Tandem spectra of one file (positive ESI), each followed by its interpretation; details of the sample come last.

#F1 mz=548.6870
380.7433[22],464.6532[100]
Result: Likely inorganic or metal-containing ion. Eluted at 656 s. Collision energy 35.

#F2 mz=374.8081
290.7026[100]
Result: Likely inorganic or metal-containing ion. A better scan would help confirm this. Eluted at 660 s. Collision energy 35.

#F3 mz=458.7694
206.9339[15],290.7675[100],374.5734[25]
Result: Likely inorganic or metal-containing ion. A better scan would help confirm this. Eluted at 660 s. Collision energy 35.

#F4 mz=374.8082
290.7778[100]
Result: Likely inorganic or metal-containing ion. A better scan would help confirm this. Eluted at 659 s. Collision energy 35.

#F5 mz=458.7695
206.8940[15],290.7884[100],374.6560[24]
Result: Likely inorganic or metal-containing ion. A better scan would help confirm this. Eluted at 643 s. Collision energy 35.

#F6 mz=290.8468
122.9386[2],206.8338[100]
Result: Likely inorganic or metal-containing ion. A better scan would help confirm this. Eluted at 676 s. Collision energy 35.

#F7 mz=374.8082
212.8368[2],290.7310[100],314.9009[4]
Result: Likely inorganic or metal-containing ion. A better scan would help confirm this. Eluted at 670 s. Collision energy 35.

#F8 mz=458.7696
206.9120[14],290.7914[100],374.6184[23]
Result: Likely inorganic or metal-containing ion. Eluted at 659 s. Collision energy 35.

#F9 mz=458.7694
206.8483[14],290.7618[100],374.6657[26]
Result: Likely inorganic or metal-containing ion. A better scan would help confirm this. Eluted at 644 s. Collision energy 35.

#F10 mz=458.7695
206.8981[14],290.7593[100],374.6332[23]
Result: Likely inorganic or metal-containing ion. Eluted at 641 s. Collision energy 35.

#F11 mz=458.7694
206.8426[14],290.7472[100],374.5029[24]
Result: Likely inorganic or metal-containing ion. A better scan would help confirm this. Eluted at 647 s. Collision energy 35.

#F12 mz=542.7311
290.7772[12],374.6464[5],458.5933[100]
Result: Likely inorganic or metal-containing ion. A better scan would help confirm this. Eluted at 644 s. Collision energy 35.

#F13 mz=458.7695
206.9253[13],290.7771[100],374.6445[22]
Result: Likely inorganic or metal-containing ion. A better scan would help confirm this. Eluted at 650 s. Collision energy 35.

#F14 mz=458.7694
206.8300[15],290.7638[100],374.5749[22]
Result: Likely inorganic or metal-containing ion. Eluted at 646 s. Collision energy 35.

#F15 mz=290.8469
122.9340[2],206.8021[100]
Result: Likely inorganic or metal-containing ion. A better scan would help confirm this. Eluted at 678 s. Collision energy 35.

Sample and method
Listed for the study as a whole: Petroselinum crispum, blank sample
Acquired on: LTQ-FT (Thermo Fisher Scientific)
Sample: cultivar: Paramount; organism: Petroselinum crispum; treatment: cultivation shelf grown, 15N labeled; tissue: shoot
Dataset: LC-MS analysis of parsley
Repository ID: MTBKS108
